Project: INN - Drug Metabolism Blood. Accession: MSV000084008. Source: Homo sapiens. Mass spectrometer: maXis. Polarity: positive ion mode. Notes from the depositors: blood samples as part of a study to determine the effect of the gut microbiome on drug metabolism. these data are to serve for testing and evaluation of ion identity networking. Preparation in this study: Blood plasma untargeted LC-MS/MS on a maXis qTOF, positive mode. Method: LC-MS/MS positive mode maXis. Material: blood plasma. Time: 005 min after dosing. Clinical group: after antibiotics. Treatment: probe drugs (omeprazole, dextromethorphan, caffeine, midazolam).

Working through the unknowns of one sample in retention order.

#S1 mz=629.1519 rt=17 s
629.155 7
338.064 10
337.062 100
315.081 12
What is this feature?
Ranked ion formulas (unconfirmed): C30H29O15+ (score 0.33, explains 100%). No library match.

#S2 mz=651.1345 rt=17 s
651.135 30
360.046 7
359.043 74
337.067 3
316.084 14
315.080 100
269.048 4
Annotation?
Ranked ion formulas (unconfirmed): C25H32O18P+ (score 0.21, explains 100%); C30H28NaO15+ (score 0.11, explains 97%). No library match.

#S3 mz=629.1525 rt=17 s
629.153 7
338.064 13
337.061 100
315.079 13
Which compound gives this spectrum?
Ranked ion formulas (unconfirmed): C30H29O15+ (score 0.43, explains 95%). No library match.

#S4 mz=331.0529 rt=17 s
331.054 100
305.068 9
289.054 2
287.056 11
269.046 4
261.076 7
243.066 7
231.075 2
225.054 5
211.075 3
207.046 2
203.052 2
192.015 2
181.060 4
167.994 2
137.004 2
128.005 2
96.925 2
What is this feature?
Tentative composition C10H16KN2O8+. This ion alone may not settle the call.

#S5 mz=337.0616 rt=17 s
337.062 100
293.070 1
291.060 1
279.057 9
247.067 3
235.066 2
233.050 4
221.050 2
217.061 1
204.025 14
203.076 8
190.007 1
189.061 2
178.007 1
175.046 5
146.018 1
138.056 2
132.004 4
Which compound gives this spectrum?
Ranked ion formulas (unconfirmed): C13H13N4O5S+ (score 0.20, explains 94%). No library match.

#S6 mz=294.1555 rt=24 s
247.092 4
161.065 7
160.061 100 C6H10NO4+
132.067 30 C5H10NO3+
Identity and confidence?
Ion C12H24NO7+, likely [M+H]+ of C12H23NO7; structure open. Class: Carboxylic acids and derivatives. Estimated probability 0.77.

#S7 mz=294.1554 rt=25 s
247.095 4
161.066 6
160.061 100 C6H10NO4+
132.066 39 C5H10NO3+
114.057 3
Best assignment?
Ion C12H24NO7+, likely [M+H]+ of C12H23NO7; structure open. Class: Carboxylic acids and derivatives. Estimated probability 0.77.

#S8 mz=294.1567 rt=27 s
276.145 3
161.066 4
160.062 100 C6H10NO4+
132.066 26 C5H10NO3+
114.057 5 C5H8NO2+
Best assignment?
Ion C12H24NO7+, likely [M+H]+ of C12H23NO7; structure open. Class: Carboxylic acids and derivatives. Estimated probability 0.77.

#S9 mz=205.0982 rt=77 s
205.097 20 precursor
189.077 8
188.070 100 C11H10NO2+
161.071 6 C9H9N2O+
159.092 5 C10H11N2+ tryptophan immonium
158.988 4
146.062 55
144.081 14 C10H10N+
133.085 5
Best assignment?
Likely Tryptophan, NC(Cc1c[nH]c2ccccc12)C(=O)O (C11H12N2O2, [M+H]+). Class: Indoles and derivatives. Estimated probability 0.83.
Candidates for C11H12N2O2 [M+H]+, with the chance of each: 0.83 Tryptophan, NC(Cc1c[nH]c2ccccc12)C(=O)O | 0.17 none of these

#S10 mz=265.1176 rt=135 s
248.092 17 C13H14NO4+
247.106 6 C13H15N2O3+
221.099 5
219.112 7 C12H15N2O2+
201.933 8
195.978 6
147.074 17
144.995 7
130.051 100 C5H8NO3+ (*C(CCC(N)=O)C(=O)O)
130.030 16
101.038 7 C8H5+
91.057 6
Which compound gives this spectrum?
Likely Phenylacetylglutamine, NC(=O)CCC(NC(=O)Cc1ccccc1)C(=O)O (C13H16N2O4, [M+H]+). Class: Carboxylic acids and derivatives. Estimated probability 0.88.
Candidates for C13H16N2O4 [M+H]+, with the chance of each: 0.88 Phenylacetylglutamine, NC(=O)CCC(NC(=O)Cc1ccccc1)C(=O)O | 0.12 none of these

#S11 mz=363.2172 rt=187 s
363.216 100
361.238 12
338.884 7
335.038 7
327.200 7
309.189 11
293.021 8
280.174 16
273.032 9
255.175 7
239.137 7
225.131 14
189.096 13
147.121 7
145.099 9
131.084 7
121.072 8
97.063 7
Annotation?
Ion formula C21H31O5+; adduct and structure open. This scan alone may not settle the call.

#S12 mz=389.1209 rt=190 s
371.260 7
343.112 6
325.111 12
307.104 7
286.895 7
265.103 9
253.131 8
231.098 9
225.123 6
225.093 8 C15H13O2+
209.092 5
186.059 6
185.096 100 C13H13O+
170.073 31
163.011 8
155.077 6
141.019 7 C6H5O4+
99.009 8 C4H3O3+
What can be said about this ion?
Ion C20H21O8+, likely [M+H-H2O]+ of C20H22O9; structure open. This scan alone may not settle the call. Estimated probability 0.70.
Candidates, with the chance of each: 0.31 Naproxen Glucuronide, COc1ccc2cc(C(C)C(=O)OC3OC(C(=O)O)C(O)C(O)C3O)ccc2c1 as [M+H-H2O]+ | 0.04 COc1ccc2cc(C(C)C(=O)OCC(O)C3OC(=O)C(O)=C3O)ccc2c1 as [M+H]+ | 0.65 none of these

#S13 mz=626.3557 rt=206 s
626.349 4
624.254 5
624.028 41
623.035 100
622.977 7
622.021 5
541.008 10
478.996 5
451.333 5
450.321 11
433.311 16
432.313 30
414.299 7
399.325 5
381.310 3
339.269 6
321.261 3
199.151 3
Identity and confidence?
Tentative composition C32H52NO11+. Some main peaks are unassigned, so the spectrum may be mixed.

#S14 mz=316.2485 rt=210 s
316.250 100 precursor
287.863 4
281.191 2
275.020 3
274.908 5
272.119 2
270.129 5
257.177 22 C14H25O4+
254.966 2
243.113 3
155.040 3
146.097 3 C10H12N+
144.095 3
85.030 16 C4H5O2+
83.023 3
Best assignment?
Tentative composition C17H34NO4+. Class: Fatty Acyls. Estimated probability 0.57.

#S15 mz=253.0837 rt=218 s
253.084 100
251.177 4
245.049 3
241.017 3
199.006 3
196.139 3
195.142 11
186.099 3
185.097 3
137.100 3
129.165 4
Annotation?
Ion formula C14H14NaO3+; adduct and structure open. This ion alone may not settle the call.

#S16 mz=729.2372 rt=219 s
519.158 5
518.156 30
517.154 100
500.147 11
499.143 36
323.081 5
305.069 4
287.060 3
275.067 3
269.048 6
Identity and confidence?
Ranked ion formulas (unconfirmed): C34H42NaO16+ (score 0.18, explains 100%). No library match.

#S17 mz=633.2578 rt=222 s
633.255 100 precursor
591.079 10
572.659 8
541.323 10
488.228 8
464.233 8
427.150 20
397.207 9 C18H29N4O6+
339.154 8
333.154 9
327.138 8
301.118 19 C16H17N2O4+
300.144 12
299.140 59
225.103 8 C14H13N2O+
219.089 9
204.018 9
169.072 8
Which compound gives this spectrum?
Tentative composition C33H37N4O9+. This spectrum alone may not be enough to confirm it. Estimated probability 0.59.

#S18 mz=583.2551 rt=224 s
583.255 100 precursor
553.205 1 C31H29N4O6+
540.266 2
540.143 1
495.199 2 C29H27N4O4+
399.028 1
311.141 1
301.126 1
299.139 4 C17H19N2O3+
298.127 4
297.123 24
271.103 2 C10H15N4O5+
253.090 2
238.101 1 C7H16N3O6+
237.100 1
227.113 1 C9H15N4O3+
225.106 2 C7H17N2O6+
204.004 2
What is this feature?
Ion C33H35N4O6+, likely [M+H]+ of C33H34N4O6; structure open. Estimated probability 0.79.

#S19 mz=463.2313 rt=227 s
463.236 25 precursor
427.124 12
367.142 17 C18H23O8+
297.196 21
288.201 27
287.202 98 C19H27O2+
245.153 47 C16H21O2+
217.129 15
216.931 12
206.125 36
205.121 74 C13H17O2+
191.107 100 C12H15O2+
177.099 13
159.029 17 C6H7O5+
142.022 17
141.021 49
115.054 12 C9H7+
113.024 16 C5H5O3+
What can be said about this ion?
Tentative composition C25H35O8+. This scan alone may not settle the call. Estimated probability 0.77.

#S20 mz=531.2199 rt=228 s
531.220 100 precursor
529.332 2
529.060 3
495.292 2
485.232 5
462.936 2
440.206 5
427.011 3
376.080 3
375.047 4
373.192 3
365.813 3
357.205 4
355.188 19 C20H28NaO4+
340.958 3
309.190 6 C14H29O7+
262.925 3
245.077 2 C12H14NaO4+
Identity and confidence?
Tentative composition C26H36NaO10+. This scan alone may not settle the call. Estimated probability 0.83.

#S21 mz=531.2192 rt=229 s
531.222 100 precursor
458.212 4
450.216 6
399.183 3 C23H27O6+
378.926 3
373.208 4
356.186 10
355.186 32 C20H28NaO4+
310.190 5
309.183 6
309.111 4 C17H18NaO4+
303.947 3
276.846 4
255.926 4
178.963 4
170.054 4
163.117 4
83.008 3
Identity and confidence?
Ion formula C26H36NaO10+; adduct and structure open. This scan alone may not settle the call. Estimated probability 0.95.

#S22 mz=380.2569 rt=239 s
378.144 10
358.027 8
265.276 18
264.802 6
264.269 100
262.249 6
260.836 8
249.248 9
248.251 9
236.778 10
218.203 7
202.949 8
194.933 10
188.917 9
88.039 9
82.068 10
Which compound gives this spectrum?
Ion formula C18H39NO5P+; adduct and structure open. Some main peaks are unassigned, so the spectrum may be mixed.

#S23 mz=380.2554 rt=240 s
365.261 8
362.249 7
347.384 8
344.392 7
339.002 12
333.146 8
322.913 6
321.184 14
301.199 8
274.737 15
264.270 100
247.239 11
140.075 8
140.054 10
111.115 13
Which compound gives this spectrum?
Ion formula C18H39NO5P+; adduct and structure open. Some main peaks are unassigned, so the spectrum may be mixed.

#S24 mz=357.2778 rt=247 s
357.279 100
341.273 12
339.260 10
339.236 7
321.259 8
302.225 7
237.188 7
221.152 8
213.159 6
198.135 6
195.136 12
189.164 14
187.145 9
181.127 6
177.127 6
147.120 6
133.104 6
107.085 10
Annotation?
Tentative composition C24H37O2+.

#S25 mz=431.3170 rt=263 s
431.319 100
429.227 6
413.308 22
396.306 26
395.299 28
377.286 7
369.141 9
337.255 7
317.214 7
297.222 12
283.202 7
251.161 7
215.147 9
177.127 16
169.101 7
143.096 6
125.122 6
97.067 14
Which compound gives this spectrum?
Tentative composition C27H43O4+.
